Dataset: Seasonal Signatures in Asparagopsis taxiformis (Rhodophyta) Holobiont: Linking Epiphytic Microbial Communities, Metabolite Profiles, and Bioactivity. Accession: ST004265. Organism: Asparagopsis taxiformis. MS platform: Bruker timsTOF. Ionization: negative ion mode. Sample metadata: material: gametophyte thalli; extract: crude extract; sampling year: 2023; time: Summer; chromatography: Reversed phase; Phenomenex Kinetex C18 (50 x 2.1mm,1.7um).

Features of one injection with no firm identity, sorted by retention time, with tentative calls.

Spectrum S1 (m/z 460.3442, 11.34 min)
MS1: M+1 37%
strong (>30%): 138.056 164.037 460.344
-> Tentative composition C28H46NO4-. Estimated probability 0.54.
Assigned peaks: m/z 138.056 C7H8NO2- | m/z 460.344 precursor
Chance of each structure for C28H47NO4 [M-H]-: CC(=CCOC(=O)CCC1=C(C)C(O)=NC1=O)CCCC(C)CCCC(C)CCCC(C)C: 0.45 | something else: 0.55

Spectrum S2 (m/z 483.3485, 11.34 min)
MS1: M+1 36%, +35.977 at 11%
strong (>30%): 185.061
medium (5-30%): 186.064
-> Ion formula C31H47O4-; adduct and structure open. A better scan would help confirm this. Estimated probability 0.96.
Assigned peaks: m/z 185.061 C12H9O2-

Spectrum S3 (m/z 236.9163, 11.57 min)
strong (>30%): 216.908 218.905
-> Likely inorganic or metal-containing ion. A better scan would help confirm this. Estimated probability 0.78.

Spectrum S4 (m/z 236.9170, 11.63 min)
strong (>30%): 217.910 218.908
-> Likely inorganic or metal-containing ion. A better scan would help confirm this. Estimated probability 0.77.

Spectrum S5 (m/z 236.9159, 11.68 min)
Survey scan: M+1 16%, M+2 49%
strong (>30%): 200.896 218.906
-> Likely inorganic or metal-containing ion. A better scan would help confirm this. Estimated probability 0.78.

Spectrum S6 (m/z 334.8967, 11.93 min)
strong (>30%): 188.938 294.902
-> Likely inorganic or metal-containing ion. A better scan would help confirm this. Estimated probability 0.78.

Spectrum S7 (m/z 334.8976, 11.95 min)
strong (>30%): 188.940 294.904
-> Likely inorganic or metal-containing ion. Estimated probability 0.80.

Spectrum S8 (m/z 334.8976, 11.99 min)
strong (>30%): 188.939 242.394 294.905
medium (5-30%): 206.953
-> Likely inorganic or metal-containing ion. Estimated probability 0.80.

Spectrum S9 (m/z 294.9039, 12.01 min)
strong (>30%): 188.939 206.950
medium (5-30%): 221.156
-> Likely inorganic or metal-containing ion. A better scan would help confirm this. Estimated probability 0.78.

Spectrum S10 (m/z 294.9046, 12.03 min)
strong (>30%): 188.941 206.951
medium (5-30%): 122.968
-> Likely inorganic or metal-containing ion. A better scan would help confirm this. Estimated probability 0.78.

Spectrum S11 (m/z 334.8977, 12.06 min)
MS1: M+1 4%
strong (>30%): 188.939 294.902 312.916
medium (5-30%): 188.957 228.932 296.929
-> Likely inorganic or metal-containing ion. Estimated probability 0.80.

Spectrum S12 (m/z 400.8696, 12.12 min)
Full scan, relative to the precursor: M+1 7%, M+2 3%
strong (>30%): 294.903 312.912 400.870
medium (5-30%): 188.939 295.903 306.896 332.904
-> Likely inorganic or metal-containing ion. Estimated probability 0.80.

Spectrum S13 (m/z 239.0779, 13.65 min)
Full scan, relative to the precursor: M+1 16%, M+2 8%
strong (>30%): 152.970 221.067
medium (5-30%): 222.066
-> Ion C8H15O8-, likely [M-H]- of C8H16O8; structure open. A better scan would help confirm this. Estimated probability 0.78.
Assigned peaks: m/z 221.067 C8H13O7- (H2O lost)

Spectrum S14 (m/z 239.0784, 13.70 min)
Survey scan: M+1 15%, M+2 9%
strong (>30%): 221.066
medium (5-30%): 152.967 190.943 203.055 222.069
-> Ion C8H15O8-, likely [M-H]- of C8H16O8; structure open. A better scan would help confirm this. Estimated probability 0.78.
Assigned peaks: m/z 152.967 C2HO8- (C6H14 lost) | m/z 221.066 C8H13O7- (H2O lost)

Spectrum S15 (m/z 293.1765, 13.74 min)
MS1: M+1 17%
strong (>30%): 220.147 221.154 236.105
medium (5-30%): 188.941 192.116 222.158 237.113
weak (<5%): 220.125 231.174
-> [M-H]- of C17H26O4; a weak lead is CC(C)(C)C1=CC(O)(CCC(=O)O)C=C(C(C)(C)C)C1=O or something close to it. Estimated probability 0.51.
Assigned peaks: m/z 220.147 C14H20O2-• | m/z 221.154 C14H21O2- (C3H4O2 lost) | m/z 236.105 C13H16O4-• | m/z 237.113 C13H17O4- (C4H8 lost)
Chance of each structure for C17H26O4 [M-H]-: CC(C)(C)C1=CC(O)(CCC(=O)O)C=C(C(C)(C)C)C1=O: 0.34 | 2-(3,5-ditert-butyl-4-hydroxyphenoxy)propanoic acid, CC(Oc1cc(C(C)(C)C)c(O)c(C(C)(C)C)c1)C(=O)O: 0.10 | something else: 0.56

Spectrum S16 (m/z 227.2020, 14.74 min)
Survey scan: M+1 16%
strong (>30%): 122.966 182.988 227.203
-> Ion formula C14H27O2-; adduct and structure open. A better scan would help confirm this. Some main peaks are unassigned, so the spectrum may be mixed.

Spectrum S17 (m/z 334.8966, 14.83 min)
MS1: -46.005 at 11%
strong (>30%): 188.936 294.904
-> Likely inorganic or metal-containing ion. Estimated probability 0.80.

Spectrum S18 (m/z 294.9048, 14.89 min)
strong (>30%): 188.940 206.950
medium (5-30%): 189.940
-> Likely inorganic or metal-containing ion. A better scan would help confirm this. Estimated probability 0.78.

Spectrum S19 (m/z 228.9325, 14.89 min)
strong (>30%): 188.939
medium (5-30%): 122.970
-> Likely inorganic or metal-containing ion. A better scan would help confirm this. Estimated probability 0.78.

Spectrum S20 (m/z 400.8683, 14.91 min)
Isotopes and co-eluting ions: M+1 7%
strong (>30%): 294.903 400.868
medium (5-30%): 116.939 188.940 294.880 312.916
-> Likely inorganic or metal-containing ion. Estimated probability 0.80.

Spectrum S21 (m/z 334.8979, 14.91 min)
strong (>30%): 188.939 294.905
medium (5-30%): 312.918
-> Likely inorganic or metal-containing ion. Estimated probability 0.80.

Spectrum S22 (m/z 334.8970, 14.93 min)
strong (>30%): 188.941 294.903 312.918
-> Likely inorganic or metal-containing ion. Estimated probability 0.80.
